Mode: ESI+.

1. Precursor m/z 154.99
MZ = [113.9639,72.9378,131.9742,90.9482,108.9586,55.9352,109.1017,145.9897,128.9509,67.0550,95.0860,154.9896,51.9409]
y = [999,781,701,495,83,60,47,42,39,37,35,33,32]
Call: Reads as inorganic or metal-containing ion. Confidence 0.80. It comes off at 2.8 min.

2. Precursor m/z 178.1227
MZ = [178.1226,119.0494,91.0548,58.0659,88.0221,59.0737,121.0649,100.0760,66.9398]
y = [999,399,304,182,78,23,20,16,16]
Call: Small ions: 121.0649 C8H9O+, 91.0548 C7H7+. It comes off at 2.8 min.

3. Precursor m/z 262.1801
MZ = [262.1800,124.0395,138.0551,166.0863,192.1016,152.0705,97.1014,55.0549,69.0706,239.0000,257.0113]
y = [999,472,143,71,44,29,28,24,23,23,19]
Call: Small ions: 152.0705 C8H10NO2+, 138.0551 C7H8NO2+, 124.0395 C6H6NO2+, 97.1014 C7H13+. It comes off at 2.8 min.

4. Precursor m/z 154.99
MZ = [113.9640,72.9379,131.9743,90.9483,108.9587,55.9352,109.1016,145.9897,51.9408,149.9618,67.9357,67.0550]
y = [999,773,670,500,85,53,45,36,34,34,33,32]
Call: Reads as inorganic or metal-containing ion. Confidence 0.80. It comes off at 2.8 min.

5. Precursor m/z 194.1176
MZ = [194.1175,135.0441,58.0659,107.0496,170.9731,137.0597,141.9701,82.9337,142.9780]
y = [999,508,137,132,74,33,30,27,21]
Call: Small ions: 107.0496 C7H7O+. It comes off at 2.7 min.

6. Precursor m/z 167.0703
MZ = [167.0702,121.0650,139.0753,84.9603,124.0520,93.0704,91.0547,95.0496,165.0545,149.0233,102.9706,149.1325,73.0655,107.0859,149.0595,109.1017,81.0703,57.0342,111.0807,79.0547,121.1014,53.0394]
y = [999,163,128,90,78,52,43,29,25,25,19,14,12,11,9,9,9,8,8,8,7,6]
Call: Small ions: 121.0650 C8H9O+, 111.0807 C7H11O+, 107.0859 C8H11+, 95.0496 C6H7O+, 93.0704 C7H9+, 91.0547 C7H7+, 81.0703 C6H9+. It comes off at 2.8 min.

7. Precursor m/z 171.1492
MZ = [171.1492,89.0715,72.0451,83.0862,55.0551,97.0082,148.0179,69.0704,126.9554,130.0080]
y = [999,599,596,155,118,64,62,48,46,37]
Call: Small ions: 89.0715 C3H9N2O+, 69.0704 C5H9+. It comes off at 2.8 min.

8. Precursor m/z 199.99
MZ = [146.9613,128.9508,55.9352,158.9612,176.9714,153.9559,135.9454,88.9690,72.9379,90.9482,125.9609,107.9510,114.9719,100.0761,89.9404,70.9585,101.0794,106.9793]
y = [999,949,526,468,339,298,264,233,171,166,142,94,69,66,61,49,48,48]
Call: Reads as inorganic or metal-containing ion. Confidence 0.80. It comes off at 2.7 min.

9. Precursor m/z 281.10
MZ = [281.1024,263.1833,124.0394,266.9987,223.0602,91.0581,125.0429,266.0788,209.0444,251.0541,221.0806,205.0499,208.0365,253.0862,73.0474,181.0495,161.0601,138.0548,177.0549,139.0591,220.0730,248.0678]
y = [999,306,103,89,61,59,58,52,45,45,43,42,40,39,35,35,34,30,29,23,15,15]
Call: Small ions: 138.0548 C7H8NO2+, 124.0394 C6H6NO2+. It comes off at 2.8 min.

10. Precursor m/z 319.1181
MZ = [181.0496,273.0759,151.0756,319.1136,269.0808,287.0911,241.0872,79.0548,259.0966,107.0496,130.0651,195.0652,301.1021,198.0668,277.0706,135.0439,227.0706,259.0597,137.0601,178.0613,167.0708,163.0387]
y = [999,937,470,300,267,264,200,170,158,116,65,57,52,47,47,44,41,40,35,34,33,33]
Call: Small ions: 151.0756 C9H11O2+, 130.0651 C9H8N+, 107.0496 C7H7O+, 79.0548 C6H7+. It comes off at 2.8 min.

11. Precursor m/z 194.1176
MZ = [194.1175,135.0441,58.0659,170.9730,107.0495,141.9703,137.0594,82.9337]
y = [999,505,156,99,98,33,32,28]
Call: Small ions: 107.0495 C7H7O+. It comes off at 2.8 min.

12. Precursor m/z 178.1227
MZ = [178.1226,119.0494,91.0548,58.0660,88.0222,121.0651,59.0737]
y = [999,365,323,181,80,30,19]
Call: Small ions: 121.0651 C8H9O+, 91.0548 C7H7+. It comes off at 2.8 min.

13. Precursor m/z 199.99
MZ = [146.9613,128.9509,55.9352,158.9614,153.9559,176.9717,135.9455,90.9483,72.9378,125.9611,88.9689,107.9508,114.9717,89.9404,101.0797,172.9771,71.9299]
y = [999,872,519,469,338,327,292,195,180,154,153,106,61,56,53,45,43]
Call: Reads as inorganic or metal-containing ion. Confidence 0.80. It comes off at 2.8 min.

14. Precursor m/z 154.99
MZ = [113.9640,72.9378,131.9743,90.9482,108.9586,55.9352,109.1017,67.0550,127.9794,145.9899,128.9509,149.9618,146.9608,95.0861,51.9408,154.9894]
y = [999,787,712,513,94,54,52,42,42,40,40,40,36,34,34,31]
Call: Reads as inorganic or metal-containing ion. Confidence 0.80. It comes off at 2.8 min.

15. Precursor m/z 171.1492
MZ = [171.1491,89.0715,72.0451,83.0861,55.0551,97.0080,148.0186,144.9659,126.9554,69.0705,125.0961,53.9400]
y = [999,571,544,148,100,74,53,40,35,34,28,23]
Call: Small ions: 89.0715 C3H9N2O+, 83.0861 C6H11+, 69.0705 C5H9+. It comes off at 2.8 min.

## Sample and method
Species: Epicoccum nigrum
Instrument: Q Exactive Plus
Study design: Untargeted metabolomics of environmental fungal strains isolated from the region, grown in culture. Culture medium blanks are included alongside the strains for comparison.
Preparation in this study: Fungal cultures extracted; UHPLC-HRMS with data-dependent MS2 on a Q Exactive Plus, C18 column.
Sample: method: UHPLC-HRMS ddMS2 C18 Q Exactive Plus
Dataset: environmental fungi dataset 01
